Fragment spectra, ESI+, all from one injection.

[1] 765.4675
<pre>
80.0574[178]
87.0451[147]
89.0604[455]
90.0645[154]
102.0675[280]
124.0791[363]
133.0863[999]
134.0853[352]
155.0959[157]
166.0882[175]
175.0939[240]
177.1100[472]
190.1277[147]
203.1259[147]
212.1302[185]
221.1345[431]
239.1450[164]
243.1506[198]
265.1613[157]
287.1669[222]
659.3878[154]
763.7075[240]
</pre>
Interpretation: By mass alone: 89.0604 C4H9O2+, 87.0451 C4H7O2+. No formula scored well. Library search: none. Observed at 4.2 min.

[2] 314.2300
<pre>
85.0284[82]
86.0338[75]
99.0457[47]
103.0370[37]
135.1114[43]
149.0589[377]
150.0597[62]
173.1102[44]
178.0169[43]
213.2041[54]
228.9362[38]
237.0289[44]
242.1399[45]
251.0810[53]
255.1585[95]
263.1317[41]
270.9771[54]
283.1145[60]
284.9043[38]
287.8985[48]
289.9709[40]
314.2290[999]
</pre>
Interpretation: Losses from the precursor: C3H9N to 255.1585. Best ion formula, uncertain: C17H32NO4+. A better scan would help confirm this. Observed at 4.0 min.

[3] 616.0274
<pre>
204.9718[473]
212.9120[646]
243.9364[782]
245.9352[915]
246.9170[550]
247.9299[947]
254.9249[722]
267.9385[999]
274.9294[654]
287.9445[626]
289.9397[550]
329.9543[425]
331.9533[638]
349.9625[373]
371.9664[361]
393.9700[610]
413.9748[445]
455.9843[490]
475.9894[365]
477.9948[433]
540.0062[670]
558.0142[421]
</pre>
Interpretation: Reads as inorganic or metal-containing ion. (p = 0.80). Observed at 3.8 min.

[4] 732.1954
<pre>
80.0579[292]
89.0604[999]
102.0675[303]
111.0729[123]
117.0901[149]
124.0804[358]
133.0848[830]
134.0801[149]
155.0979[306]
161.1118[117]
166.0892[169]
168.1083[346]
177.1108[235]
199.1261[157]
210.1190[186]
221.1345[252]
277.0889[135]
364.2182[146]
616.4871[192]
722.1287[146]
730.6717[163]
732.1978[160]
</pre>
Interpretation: Best ion formula, uncertain: C37H34NO15+. A better scan would help confirm this. Observed at 4.2 min.

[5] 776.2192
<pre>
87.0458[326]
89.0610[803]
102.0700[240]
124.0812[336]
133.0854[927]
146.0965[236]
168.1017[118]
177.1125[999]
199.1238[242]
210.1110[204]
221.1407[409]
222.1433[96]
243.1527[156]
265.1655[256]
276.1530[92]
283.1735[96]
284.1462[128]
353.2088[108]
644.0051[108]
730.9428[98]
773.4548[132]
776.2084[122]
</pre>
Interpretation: Best ion formula, uncertain: C32H42NO21+. A better scan would help confirm this. (p = 0.70). Observed at 4.2 min.

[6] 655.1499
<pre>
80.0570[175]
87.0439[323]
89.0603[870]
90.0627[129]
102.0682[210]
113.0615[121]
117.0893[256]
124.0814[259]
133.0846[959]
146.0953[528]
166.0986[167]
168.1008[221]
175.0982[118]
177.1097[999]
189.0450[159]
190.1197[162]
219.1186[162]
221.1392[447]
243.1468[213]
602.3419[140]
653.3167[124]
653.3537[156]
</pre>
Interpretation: By mass alone: 89.0603 C4H9O2+, 87.0439 C4H7O2+. No formula scored well. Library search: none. Observed at 4.1 min.

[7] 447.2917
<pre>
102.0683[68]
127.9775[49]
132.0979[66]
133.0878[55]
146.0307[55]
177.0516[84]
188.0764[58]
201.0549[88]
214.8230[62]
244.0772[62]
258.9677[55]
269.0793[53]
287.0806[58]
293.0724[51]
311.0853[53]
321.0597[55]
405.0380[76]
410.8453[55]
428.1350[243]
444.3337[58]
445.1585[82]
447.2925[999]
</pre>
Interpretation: Best ion formula, uncertain: C21H44NaO8+. This ion alone may not settle the call. Observed at 3.9 min.

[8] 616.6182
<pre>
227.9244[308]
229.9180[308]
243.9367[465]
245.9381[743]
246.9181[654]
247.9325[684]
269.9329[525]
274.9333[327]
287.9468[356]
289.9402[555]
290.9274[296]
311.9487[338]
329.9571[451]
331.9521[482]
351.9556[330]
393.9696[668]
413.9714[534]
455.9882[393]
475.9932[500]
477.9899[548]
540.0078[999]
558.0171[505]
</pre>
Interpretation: Reads as inorganic or metal-containing ion. (p = 0.80). Observed at 4.0 min.

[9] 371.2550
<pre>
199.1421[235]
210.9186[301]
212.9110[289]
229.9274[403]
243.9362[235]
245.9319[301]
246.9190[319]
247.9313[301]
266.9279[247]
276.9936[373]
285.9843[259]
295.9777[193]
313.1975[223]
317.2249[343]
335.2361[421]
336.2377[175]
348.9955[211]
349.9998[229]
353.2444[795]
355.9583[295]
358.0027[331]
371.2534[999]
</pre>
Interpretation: Losses from the precursor: H2O to 353.2444, 2 H2O to 335.2361, 3 H2O to 317.2249. The ion is C24H35O3+. A better scan would help confirm this. Much of the strong signal is not assigned to this ion. Observed at 4.2 min.

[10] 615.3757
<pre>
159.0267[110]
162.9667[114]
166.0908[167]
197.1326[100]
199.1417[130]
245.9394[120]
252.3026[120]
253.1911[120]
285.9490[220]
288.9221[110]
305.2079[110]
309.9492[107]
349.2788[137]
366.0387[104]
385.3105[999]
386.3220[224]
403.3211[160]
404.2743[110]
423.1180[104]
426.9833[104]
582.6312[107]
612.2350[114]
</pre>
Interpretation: The ion is C32H55O11+. A better scan would help confirm this. Much of the strong signal is not assigned to this ion. Observed at 4.1 min.

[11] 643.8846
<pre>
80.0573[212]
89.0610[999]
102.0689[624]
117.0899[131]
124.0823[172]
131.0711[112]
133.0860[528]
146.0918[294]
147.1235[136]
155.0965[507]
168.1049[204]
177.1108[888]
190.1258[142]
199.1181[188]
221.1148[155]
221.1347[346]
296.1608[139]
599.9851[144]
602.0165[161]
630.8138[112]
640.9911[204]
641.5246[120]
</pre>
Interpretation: By mass alone: 147.1235 C5H15N4O+, 89.0610 C4H9O2+. No formula scored well. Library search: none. Observed at 4.1 min.

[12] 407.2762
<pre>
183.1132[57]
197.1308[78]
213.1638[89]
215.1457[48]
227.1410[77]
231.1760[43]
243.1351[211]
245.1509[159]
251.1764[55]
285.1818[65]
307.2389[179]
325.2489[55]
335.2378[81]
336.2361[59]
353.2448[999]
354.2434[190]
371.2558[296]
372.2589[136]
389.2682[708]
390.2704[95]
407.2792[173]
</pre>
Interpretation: Losses from the precursor: H2O to 389.2682, 2 H2O to 371.2558, 3 H2O to 353.2448. Tentatively 3-alpha-7-beta-12-keto, CC(CCC(=O)O)C1CCC2C3C(O)CC4CC(O)CCC4(C)C3CC(=O)C12C (C24H38O5, [M+H]+). Class: Steroids and steroid derivatives. (p = 0.56). Observed at 4.2 min.
Candidates for C24H38O5 [M+H]+, with the chance of each: 3-alpha-7-beta-12-keto, CC(CCC(=O)O)C1CCC2C3C(O)CC4CC(O)CCC4(C)C3CC(=O)C12C 0.56; 3alpha,12beta-Dihydroxy-11-oxo-5beta-cholan-24-oic Acid, CC(CCC(=O)O)C1CCC2C3CCC4CC(O)CCC4(C)C3C(=O)C(O)C12C 0.05; CC(CCC(=O)O)C1CC(=O)C2C3CCC4CC(O)CCC4(C)C3CC(O)C12C 0.04; none of these 0.35

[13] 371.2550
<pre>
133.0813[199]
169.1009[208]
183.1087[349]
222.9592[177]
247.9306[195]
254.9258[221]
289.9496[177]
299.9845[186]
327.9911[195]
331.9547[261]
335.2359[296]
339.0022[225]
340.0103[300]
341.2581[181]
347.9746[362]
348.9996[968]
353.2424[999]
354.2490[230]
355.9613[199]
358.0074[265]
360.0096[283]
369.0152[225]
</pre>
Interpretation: Losses from the precursor: 2 H2O to 335.2359. The ion is C24H35O3+. A better scan would help confirm this. Much of the strong signal is not assigned to this ion. Observed at 3.9 min.

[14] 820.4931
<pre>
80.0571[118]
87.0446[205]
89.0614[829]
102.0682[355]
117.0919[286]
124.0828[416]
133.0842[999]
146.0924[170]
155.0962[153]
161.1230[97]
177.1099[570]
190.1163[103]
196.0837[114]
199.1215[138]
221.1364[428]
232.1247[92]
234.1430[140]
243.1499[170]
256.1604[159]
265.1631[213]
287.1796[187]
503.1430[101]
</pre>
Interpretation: By mass alone: 117.0919 C6H13O2+, 87.0446 C4H7O2+. No formula scored well. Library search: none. Observed at 4.2 min.

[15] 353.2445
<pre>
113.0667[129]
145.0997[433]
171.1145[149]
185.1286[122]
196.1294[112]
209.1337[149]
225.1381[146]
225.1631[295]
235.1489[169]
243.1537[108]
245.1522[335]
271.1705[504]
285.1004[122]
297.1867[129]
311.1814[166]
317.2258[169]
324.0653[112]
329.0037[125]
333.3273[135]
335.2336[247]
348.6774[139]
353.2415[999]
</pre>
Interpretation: Losses from the precursor: H2O to 335.2336, 2 H2O to 317.2258. Candidate ion formulas, none certain: C24H33O2+ (53% of fragment height); C19H33N2O4+ (48% of fragment height). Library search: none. Observed at 4.2 min.

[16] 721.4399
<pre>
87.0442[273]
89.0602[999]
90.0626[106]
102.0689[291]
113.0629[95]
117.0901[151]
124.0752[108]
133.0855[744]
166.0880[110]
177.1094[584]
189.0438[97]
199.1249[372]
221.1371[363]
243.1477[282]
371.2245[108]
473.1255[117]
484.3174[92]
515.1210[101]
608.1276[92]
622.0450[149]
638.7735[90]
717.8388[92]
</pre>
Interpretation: Best ion formula, uncertain: C36H65O14+. A better scan would help confirm this. (p = 0.78). Observed at 4.2 min.

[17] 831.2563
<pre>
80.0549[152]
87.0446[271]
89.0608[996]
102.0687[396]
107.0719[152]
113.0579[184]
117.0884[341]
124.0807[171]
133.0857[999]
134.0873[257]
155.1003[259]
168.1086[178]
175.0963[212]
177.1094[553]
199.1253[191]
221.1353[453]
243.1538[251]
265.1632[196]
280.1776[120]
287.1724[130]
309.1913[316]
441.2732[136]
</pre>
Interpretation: By mass alone: 89.0608 C4H9O2+, 87.0446 C4H7O2+. No formula scored well. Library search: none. Observed at 4.3 min.

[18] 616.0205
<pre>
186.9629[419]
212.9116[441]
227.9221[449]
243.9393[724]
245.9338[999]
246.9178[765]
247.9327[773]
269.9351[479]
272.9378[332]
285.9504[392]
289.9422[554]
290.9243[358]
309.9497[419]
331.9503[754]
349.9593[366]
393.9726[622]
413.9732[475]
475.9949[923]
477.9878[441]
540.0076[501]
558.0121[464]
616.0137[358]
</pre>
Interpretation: Reads as inorganic or metal-containing ion. A better scan would help confirm this. (p = 0.78). Observed at 3.8 min.

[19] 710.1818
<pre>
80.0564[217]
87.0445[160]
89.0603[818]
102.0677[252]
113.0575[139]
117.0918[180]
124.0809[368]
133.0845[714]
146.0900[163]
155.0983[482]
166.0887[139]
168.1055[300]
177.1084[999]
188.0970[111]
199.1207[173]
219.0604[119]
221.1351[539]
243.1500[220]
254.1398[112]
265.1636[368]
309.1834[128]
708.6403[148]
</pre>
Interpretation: By mass alone: 117.0918 C6H13O2+, 89.0603 C4H9O2+, 87.0445 C4H7O2+. No formula scored well. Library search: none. Observed at 4.1 min.

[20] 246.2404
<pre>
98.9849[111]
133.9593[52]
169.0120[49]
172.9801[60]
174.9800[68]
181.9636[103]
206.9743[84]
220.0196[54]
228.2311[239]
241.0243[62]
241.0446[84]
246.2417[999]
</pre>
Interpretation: Losses from the precursor: H2O to 228.2311. The ion is C14H32NO2+. A better scan would help confirm this. Observed at 3.9 min.

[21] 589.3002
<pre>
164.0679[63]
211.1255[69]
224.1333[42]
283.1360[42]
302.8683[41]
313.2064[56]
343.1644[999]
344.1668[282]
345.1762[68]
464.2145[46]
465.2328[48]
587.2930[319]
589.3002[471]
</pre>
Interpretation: Fragment formulas: 465.2328 C27H33N2O5+, 345.1762 C14H25N4O6+, 343.1644 C19H23N2O4+, 313.2064 C11H29N4O6+. Tentatively C=CC1=C(C)C(CC2=NC(=Cc3[nH]c(CC4NC(=O)C(C)=C4CC)c(C)c3CCC(=O)O)C(CCC(=O)O)=C2C)NC1=O (C33H40N4O6, [M+H]+). Class: Tetrapyrroles and derivatives. (p = 0.54). Observed at 3.7 min.
Candidates for C33H40N4O6 [M+H]+, with the chance of each: C=CC1=C(C)C(CC2=NC(=Cc3[nH]c(CC4NC(=O)C(C)=C4CC)c(C)c3CCC(=O)O)C(CCC(=O)O)=C2C)NC1=O 0.54; none of these 0.46

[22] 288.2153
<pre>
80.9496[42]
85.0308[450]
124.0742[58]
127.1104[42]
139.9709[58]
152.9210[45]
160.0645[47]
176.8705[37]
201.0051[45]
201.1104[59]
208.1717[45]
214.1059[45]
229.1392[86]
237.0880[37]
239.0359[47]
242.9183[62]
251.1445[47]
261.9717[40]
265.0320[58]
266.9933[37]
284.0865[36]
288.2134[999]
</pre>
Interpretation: The ion is C15H30NO4+. Observed at 3.6 min.

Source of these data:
Source: Homo sapiens
Mass spectrometer: impact
Study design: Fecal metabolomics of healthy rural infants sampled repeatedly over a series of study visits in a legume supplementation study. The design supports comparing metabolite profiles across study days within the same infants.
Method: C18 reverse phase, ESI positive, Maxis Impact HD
Extract: ethanol-water (9:1)
Clinical group: healthy
Time: day 12
Material: feces
Title: Malawi Legume Study
Tags: Stool, metabolomics
Repository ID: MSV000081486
